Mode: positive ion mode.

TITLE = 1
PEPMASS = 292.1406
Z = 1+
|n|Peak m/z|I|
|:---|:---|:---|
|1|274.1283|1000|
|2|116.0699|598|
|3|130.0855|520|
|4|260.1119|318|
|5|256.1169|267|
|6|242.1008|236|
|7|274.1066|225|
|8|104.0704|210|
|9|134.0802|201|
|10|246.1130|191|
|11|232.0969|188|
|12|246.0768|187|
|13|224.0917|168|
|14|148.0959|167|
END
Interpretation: Fragments with one fitting formula: 148.0959 C6H14NO3+, 134.0802 C5H12NO3+, 130.0855 C6H12NO2+, 116.0699 C5H10NO2+, 104.0704 C4H10NO2+. RT = 0.9 min

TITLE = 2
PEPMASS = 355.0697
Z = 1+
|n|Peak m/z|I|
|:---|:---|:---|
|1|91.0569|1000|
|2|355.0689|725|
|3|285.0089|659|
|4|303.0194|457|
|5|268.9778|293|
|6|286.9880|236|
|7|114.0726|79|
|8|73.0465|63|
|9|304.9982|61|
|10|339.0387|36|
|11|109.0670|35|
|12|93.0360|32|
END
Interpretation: Reads as siloxane background ion. This scan alone may not settle the call. RT = 0.1 min

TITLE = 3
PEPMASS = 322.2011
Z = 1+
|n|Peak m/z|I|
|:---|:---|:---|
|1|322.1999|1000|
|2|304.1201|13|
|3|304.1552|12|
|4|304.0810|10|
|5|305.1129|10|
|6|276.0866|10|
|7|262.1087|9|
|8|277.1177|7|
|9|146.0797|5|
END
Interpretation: Ion formula probably C18H28NO4+. This scan alone may not settle the call. RT = 0.7 min

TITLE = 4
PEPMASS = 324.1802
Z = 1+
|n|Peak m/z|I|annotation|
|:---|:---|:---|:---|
|1|324.1808|1000|C17H26NO5+ precursor|
|2|306.1690|8|C17H24NO4+|
|3|306.1345|7||
END
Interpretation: Ion formula probably C17H26NO5+. This ion alone may not settle the call. RT = 0.6 min

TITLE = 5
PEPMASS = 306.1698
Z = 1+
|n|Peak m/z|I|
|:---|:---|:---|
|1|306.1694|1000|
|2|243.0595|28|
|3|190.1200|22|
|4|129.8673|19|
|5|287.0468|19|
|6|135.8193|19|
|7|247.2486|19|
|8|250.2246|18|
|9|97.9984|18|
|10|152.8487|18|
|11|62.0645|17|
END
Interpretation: Ion formula probably C17H24NO4+. This scan alone may not settle the call. RT = 0.8 min

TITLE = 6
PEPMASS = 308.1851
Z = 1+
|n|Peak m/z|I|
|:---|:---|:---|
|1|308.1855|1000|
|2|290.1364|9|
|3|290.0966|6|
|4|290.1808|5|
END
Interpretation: Ion formula probably C17H26NO4+. This scan alone may not settle the call. RT = 0.7 min

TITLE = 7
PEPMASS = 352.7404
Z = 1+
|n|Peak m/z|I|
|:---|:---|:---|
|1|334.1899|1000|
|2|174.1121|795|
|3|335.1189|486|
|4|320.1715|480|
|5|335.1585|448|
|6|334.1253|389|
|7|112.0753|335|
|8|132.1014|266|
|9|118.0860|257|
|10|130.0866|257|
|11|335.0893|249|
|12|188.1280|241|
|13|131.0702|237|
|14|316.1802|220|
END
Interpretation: Reads as inorganic or metal-containing ion. This scan alone may not settle the call. RT = 0.6 min

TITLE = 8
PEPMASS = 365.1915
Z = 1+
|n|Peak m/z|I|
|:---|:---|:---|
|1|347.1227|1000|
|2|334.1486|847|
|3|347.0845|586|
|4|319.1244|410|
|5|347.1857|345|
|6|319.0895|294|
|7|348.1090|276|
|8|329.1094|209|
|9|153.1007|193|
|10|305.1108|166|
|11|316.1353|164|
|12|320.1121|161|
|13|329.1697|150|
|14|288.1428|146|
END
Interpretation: Ion formula probably C15H29N2O8+. This ion alone may not settle the call. RT = 0.9 min

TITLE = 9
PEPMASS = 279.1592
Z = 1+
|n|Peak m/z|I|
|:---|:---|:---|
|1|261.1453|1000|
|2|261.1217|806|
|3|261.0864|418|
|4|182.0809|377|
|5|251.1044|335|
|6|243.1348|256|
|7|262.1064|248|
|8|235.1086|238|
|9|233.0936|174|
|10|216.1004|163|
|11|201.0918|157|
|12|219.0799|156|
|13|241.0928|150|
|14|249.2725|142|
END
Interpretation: Ion formula C16H23O4+; adduct and structure open. This scan alone may not settle the call. RT = 0.8 min

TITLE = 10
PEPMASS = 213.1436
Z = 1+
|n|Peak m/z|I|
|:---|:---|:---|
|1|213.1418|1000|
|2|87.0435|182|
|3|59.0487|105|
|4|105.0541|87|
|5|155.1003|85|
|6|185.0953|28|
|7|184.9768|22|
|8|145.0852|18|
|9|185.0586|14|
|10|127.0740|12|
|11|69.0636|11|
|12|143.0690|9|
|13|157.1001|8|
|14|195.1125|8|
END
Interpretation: No annotation. RT = 0.9 min

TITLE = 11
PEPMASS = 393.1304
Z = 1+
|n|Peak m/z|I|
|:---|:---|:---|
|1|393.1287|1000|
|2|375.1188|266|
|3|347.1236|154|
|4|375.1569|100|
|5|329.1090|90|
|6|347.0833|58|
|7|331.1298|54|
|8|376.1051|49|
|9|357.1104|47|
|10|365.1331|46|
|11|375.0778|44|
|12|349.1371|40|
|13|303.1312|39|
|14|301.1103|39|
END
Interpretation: Precursor loses H2O to 375.1188, CH2O2 to 347.1236. RT = 1.0 min

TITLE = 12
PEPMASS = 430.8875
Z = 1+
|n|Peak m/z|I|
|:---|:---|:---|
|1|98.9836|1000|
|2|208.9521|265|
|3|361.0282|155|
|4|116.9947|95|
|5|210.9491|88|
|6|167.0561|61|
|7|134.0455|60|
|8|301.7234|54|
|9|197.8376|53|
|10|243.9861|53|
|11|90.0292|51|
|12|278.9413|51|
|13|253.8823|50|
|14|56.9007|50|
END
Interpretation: Reads as inorganic or metal-containing ion. RT = 0.3 min

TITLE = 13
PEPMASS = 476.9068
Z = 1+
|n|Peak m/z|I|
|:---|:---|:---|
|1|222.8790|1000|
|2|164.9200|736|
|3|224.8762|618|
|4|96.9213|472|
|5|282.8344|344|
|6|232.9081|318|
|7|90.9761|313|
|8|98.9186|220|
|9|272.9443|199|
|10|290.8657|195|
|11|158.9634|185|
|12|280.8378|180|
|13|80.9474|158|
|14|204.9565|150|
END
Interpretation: Reads as inorganic or metal-containing ion. RT = 0.6 min

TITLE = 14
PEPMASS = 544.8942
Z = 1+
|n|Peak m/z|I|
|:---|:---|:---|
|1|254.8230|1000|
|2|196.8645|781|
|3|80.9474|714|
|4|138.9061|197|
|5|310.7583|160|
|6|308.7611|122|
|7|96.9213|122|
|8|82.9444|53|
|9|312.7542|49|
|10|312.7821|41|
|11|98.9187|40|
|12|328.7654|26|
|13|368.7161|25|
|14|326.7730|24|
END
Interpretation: Reads as inorganic or metal-containing ion. RT = 0.6 min

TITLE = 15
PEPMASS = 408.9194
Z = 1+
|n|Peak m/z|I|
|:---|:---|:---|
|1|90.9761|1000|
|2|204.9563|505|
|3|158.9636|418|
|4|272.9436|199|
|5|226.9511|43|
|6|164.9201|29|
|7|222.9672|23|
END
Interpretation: Reads as inorganic or metal-containing ion. RT = 0.6 min

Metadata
Source given for the study: environmental samples
MS platform: Q Exactive
Run details: material: deep seawater dissolved organic matter; setting: GOSHIP cruise, Pacific, deep water (>500 m)
Title: Refractory Dissolved Organic Matter Project - Lab
Accession: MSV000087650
